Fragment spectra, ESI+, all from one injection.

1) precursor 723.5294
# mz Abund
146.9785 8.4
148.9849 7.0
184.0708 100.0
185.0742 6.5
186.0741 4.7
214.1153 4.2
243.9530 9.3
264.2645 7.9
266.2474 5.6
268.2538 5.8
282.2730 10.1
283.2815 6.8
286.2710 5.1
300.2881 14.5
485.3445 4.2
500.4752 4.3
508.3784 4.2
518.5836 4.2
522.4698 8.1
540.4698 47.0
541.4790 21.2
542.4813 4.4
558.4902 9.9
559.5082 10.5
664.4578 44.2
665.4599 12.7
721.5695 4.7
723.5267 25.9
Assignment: Tentatively the lipid PC 29:1;O (C37H72NO9P, [M+NH4]+). Estimated probability 0.56. RT 10.1 min.
Peak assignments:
266.2474: C17H32NO+
286.2710: C17H36NO2+
300.2881: C18H38NO2+
723.5267: C37H76N2O9P+ (precursor)

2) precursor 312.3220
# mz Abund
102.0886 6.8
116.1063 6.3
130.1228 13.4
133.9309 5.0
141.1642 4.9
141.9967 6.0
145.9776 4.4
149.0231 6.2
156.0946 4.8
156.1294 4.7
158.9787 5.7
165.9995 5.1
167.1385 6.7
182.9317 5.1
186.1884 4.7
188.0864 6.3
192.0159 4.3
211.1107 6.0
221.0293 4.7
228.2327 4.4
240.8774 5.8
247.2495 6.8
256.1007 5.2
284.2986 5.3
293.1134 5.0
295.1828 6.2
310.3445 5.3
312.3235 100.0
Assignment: Unassigned. RT 10.1 min.

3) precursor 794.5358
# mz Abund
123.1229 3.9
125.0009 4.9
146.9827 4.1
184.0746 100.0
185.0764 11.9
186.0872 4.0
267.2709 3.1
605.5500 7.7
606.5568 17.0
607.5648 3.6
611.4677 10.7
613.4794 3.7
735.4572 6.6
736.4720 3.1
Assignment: Tentatively the lipid PC 36:6;O (C44H76NO9P, [M+H]+). A better scan would help confirm this. Estimated probability 0.64. RT 10.3 min.
Peak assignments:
146.9827: C4H4O4P+
186.0872: C5H17NO4P+
606.5568: C42H72NO+
735.4572: C41H68O9P+

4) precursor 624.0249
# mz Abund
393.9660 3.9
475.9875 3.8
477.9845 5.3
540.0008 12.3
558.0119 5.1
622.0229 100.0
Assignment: Likely inorganic or metal-containing ion. A better scan would help confirm this. Estimated probability 0.63. RT 10.3 min.

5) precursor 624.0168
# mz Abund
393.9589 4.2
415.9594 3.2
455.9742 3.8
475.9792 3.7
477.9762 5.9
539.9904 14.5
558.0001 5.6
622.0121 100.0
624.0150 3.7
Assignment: Likely inorganic or metal-containing ion. Estimated probability 0.80. RT 10.3 min.

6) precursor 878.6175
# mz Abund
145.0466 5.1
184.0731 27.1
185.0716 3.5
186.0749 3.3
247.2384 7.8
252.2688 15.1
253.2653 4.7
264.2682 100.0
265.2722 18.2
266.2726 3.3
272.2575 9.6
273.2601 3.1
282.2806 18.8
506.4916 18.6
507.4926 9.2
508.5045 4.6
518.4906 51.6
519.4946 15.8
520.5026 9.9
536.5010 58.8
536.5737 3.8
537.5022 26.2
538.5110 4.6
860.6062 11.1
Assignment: Tentatively the lipid Hex2Cer 34:1;O3 (C46H87NO14, [M+H]+). Estimated probability 0.86. RT 10.4 min.
Peak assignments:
252.2688: C17H34N+
264.2682: C18H34N+
272.2575: C16H34NO2+
506.4916: C33H64NO2+
508.5045: C33H66NO2+
518.4906: C34H64NO2+
520.5026: C34H66NO2+
536.5010: C34H66NO3+
860.6062: C46H86NO13+

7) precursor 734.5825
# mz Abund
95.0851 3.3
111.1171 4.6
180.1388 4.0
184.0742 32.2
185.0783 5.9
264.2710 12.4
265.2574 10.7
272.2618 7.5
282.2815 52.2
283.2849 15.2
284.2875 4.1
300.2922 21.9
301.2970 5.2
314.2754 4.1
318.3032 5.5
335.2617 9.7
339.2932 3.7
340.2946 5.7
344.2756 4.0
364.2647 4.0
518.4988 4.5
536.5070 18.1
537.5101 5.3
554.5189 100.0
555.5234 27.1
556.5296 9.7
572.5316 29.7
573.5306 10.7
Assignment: Precursor loses C6H10O5 to 572.5316, C6H12O6 to 554.5189. RT 10.5 min.

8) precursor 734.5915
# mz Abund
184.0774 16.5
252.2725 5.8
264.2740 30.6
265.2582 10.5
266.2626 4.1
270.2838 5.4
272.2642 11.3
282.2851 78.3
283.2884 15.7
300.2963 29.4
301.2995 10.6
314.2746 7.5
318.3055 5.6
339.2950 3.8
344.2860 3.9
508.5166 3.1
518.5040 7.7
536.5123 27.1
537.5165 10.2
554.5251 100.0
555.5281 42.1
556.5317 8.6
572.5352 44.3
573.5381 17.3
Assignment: Precursor loses C6H10O5 to 572.5352, C6H12O6 to 554.5251. RT 10.5 min.

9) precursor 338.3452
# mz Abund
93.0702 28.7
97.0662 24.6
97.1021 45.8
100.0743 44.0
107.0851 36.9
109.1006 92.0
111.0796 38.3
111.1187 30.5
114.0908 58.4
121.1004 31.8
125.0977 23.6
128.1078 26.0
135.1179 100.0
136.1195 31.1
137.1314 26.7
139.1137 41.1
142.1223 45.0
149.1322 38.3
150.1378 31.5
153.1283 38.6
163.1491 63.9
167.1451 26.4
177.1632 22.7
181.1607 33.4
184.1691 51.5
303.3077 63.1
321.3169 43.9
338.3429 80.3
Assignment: Precursor loses NH3 to 321.3169, H2O + NH3 to 303.3077. Fragments with one fitting formula: 121.1004 C9H13+, 109.1006 C8H13+, 107.0851 C8H11+, 93.0702 C7H9+. RT 10.5 min.

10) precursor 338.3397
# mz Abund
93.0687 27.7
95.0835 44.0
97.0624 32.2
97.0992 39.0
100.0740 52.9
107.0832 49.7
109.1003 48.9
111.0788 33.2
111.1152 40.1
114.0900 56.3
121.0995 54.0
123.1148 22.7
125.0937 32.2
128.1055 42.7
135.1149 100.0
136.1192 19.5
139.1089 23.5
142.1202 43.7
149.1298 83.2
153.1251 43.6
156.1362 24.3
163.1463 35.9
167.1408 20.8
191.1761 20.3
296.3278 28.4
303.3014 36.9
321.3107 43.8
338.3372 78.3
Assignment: Composition C22H44NO+; not identified further. A better scan would help confirm this. Some main peaks are unassigned, so the spectrum may be mixed. RT 10.6 min.

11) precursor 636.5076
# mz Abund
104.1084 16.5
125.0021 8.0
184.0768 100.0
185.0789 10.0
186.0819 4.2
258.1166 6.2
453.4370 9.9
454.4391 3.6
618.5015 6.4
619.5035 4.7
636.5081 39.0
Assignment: Best ion formula, uncertain: C33H71N3O6P+. RT 10.8 min.

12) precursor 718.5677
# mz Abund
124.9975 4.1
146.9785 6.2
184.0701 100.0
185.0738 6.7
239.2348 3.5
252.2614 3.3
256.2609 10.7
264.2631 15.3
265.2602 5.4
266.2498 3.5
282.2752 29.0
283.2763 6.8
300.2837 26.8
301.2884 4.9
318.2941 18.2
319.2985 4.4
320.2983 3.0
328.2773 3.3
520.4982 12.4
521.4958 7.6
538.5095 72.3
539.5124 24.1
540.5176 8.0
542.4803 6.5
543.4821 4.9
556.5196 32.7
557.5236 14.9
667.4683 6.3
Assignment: Best ion formula, uncertain: C40H81NO7P+. A better scan would help confirm this. RT 10.8 min.

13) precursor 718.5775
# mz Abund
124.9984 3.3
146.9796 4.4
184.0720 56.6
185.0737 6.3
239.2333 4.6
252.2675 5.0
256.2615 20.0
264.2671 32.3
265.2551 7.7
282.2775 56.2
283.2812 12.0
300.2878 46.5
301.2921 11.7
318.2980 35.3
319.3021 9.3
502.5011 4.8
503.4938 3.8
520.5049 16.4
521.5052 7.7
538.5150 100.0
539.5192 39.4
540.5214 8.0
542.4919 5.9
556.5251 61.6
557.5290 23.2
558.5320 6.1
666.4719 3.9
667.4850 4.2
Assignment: Precursor loses C6H10O5 to 556.5251, C6H12O6 to 538.5150. RT 10.9 min.

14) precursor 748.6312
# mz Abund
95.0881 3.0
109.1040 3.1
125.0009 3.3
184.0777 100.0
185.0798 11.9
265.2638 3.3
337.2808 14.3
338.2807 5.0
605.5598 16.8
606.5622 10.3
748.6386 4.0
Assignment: Best ion formula, uncertain: C41H87N3O6P+. RT 10.9 min.

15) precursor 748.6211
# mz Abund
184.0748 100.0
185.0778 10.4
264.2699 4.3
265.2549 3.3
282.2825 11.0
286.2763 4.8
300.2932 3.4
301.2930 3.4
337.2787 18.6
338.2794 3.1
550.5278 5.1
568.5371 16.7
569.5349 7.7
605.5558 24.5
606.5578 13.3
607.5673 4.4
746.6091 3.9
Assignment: Ion C42H87NO7P+, likely [M+H]+ of C42H86NO7P; structure open. Likely class: Glycerophospholipids. Estimated probability 0.97. RT 11.0 min.
Peak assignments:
605.5558: C36H78O4P+
606.5578: C35H77NO4P+
607.5673: C39H75O4+

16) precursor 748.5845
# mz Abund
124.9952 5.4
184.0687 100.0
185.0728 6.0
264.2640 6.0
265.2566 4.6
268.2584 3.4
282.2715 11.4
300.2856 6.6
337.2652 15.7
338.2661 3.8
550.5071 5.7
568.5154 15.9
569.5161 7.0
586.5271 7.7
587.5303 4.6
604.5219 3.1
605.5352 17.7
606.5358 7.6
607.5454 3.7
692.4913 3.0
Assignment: Composition C41H83NO8P+; not identified further. Some main peaks are unassigned, so the spectrum may be mixed. RT 11.0 min.

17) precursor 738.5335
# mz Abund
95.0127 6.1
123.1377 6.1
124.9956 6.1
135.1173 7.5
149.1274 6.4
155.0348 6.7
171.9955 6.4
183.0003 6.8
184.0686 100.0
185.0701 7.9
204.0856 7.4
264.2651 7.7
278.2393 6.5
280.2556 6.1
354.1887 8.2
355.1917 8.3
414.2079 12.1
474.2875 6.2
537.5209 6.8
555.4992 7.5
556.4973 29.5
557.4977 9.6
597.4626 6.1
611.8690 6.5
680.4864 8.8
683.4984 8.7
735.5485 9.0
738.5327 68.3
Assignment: Fragments with one fitting formula: 135.1173 C10H15+, 95.0127 C5H3O2+. RT 11.2 min.

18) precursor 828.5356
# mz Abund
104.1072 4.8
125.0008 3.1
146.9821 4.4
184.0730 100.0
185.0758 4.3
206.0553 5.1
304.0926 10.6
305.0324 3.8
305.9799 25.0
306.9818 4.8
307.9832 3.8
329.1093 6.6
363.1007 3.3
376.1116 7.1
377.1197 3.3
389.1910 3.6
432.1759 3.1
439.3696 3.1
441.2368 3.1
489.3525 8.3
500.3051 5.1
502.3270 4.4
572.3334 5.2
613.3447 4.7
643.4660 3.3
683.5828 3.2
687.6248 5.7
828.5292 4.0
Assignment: Ion C44H79NO11P+, likely [M+H]+ of C44H78NO11P; structure open. Likely class: Glycerophospholipids. Estimated probability 0.78. RT 11.2 min.
Peak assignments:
104.1072: C5H14NO+
206.0553: C7H13NO4P+
304.0926: C12H19NO6P+
489.3525: C30H49O5+
502.3270: C26H49NO6P+
572.3334: C29H51NO8P+
613.3447: C32H54O9P+
828.5292: C44H79NO11P+ (precursor)
Possible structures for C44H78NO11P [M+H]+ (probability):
CCCCCC=CCC1C(=CC2OC2CCCC(=O)OC(COC(=O)CCCCCCCCCCCCCCC)COP(=O)([O-])OCC[N+](C)(C)C)C(=O)CC1O (0.30)
CCC=CCC(O)C=CC1C2CC(OO2)C1CC=CCCCC(=O)OC(COC(=O)CCCCCCCCCCCCCCC)COP(=O)([O-])OCC[N+](C)(C)C (0.09)
not listed (0.61)

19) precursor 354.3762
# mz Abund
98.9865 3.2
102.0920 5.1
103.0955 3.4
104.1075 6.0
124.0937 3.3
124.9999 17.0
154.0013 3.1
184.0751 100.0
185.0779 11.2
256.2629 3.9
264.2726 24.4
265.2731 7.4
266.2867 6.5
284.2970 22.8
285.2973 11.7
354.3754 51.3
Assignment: Fragments with one fitting formula: 104.1075 C5H14NO+, 102.0920 C5H12NO+. RT 11.4 min.

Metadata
Species: Homo sapiens
Mass spectrometer: maXis
Preparation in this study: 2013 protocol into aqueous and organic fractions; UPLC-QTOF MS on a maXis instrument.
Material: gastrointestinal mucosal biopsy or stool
Method: organic extract, maXis
Data set: Human dataset
Keywords: Human, Gastrointestinal tract
Accession: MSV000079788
